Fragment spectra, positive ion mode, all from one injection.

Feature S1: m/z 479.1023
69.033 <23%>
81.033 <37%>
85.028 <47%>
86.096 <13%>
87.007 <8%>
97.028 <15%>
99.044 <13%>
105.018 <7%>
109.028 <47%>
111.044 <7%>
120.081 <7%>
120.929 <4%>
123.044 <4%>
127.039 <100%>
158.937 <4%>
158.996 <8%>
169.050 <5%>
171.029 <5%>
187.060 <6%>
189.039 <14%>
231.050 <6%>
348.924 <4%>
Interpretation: Small ions: 171.029 C7H7O5+, 169.050 C9H5N4+, 127.039 C6H7O3+, 120.081 C8H10N+, 111.044 C6H7O2+, 109.028 C6H5O2+, 105.018 C3H5O4+, 99.044 C5H7O2+, 97.028 C5H5O2+, 87.007 C3H3O3+, 86.096 C5H12N+, 85.028 C4H5O2+, 81.033 C5H5O+, 69.033 C4H5O+. No formula scored well. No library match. RT = 295 s

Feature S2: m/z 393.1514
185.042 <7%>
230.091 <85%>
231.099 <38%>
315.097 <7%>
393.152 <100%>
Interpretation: Likely formula C18H26O8 ([M+Na]+, ion C18H26NaO8+). RT = 258 s.
Assigned peaks: 393.152: C18H26NaO8+ (precursor); 231.099: C12H16NaO3+; 230.091: C12H15NaO3+•; 185.042: C6H10NaO5+

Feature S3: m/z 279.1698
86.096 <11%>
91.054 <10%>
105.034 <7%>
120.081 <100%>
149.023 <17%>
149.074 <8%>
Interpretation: [M+H]+ of C15H22N2O3; a weak lead is H-Ile-Phe, CCC(C)C(N)C(=O)NC(Cc1ccccc1)C(=O)O or something close to it. RT = 270 s.
Candidates for C15H22N2O3 [M+H]+, with the chance of each: 0.12 H-Leu-Phe-OH, CC(C)CC(N)C(=O)NC(Cc1ccccc1)C(=O)O; 0.06 H-Phe-Leu-OH, CC(C)CC(NC(=O)C(N)Cc1ccccc1)C(=O)O; 0.05 H-Ile-Phe, CCC(C)C(N)C(=O)NC(Cc1ccccc1)C(=O)O; 0.03 Phenylalanylisoleucine, CCC(C)C(NC(=O)C(N)Cc1ccccc1)C(=O)O; 0.74 something else
Assigned peaks: 149.023: C8H5O3+; 120.081: C8H10N+; 105.034: C7H5O+; 91.054: C7H7+; 86.096: C5H12N+

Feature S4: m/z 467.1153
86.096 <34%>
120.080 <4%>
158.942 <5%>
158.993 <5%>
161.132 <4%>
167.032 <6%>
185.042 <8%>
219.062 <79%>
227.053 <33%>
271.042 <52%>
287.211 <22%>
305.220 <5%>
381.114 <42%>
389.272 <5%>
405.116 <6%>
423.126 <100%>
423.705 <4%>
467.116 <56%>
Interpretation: Precursor loses CO2 to 423.126, C3H2O3 to 381.114. Small ions: 86.096 C5H12N+. Often a marker: 86.096 (leucine or isoleucine immonium); isomers are possible. No formula scored well. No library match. RT = 273 s

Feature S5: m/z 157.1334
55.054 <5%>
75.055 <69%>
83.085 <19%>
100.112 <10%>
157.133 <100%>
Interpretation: [M+H]+ of C8H16N2O; best candidate, uncertain: 1-cyclohexyl-3-methylurea, CNC(=O)NC1CCCCC1. RT = 315 s.
Candidates for C8H16N2O [M+H]+, with the chance of each: 0.61 1-cyclohexyl-3-methylurea, CNC(=O)NC1CCCCC1; 0.39 something else
Assigned peaks: 157.133: C8H17N2O+ (precursor); 100.112: C6H14N+ (loss of C2H3NO); 83.085: C6H11+ (loss of C2H6N2O); 75.055: C2H7N2O+ (loss of C6H10); 55.054: C4H7+

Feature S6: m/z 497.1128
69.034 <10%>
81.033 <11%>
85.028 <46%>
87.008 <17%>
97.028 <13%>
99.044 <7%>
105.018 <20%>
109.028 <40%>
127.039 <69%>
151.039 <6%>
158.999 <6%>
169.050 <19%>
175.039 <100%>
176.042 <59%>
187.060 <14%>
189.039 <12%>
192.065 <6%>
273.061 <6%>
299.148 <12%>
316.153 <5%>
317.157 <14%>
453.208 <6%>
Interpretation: Ion formula probably C18H25O16+. RT = 295 s.
Assigned peaks: 189.039: C7H9O6+; 187.060: C8H11O5+; 175.039: C10H7O3+; 169.050: C8H9O4+; 151.039: C8H7O3+; 127.039: C6H7O3+; 109.028: C6H5O2+; 105.018: C3H5O4+; 99.044: C5H7O2+; 97.028: C5H5O2+; 87.008: C3H3O3+; 85.028: C4H5O2+; 81.033: C5H5O+; 69.034: C4H5O+

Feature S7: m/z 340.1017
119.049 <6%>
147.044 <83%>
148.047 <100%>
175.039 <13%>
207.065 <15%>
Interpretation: Ion formula probably C15H18NO8+. This scan alone may not settle the call. RT = 265 s.
Assigned peaks: 207.065: C11H11O4+; 175.039: C10H7O3+; 147.044: C9H7O2+; 119.049: C8H7O+

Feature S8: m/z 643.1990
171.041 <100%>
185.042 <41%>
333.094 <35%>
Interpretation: Composition C30H36NaO14+; not identified further. RT = 302 s.
Assigned peaks: 333.094: C15H18NaO7+; 185.042: C6H10NaO5+; 171.041: C9H8NaO2+

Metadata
Source: Nicotiana benthamiana
Instrument: Q Exactive
Study design: Kava biosynthesis genes were transiently expressed in Nicotiana benthamiana leaves to test kavalactone pathway steps. Leaves received empty vector, single genes or gene combinations, and some were also fed deuterated cinnamic acid.
Genotype: transient expression of PmSPS1 and CYP719A26
Study: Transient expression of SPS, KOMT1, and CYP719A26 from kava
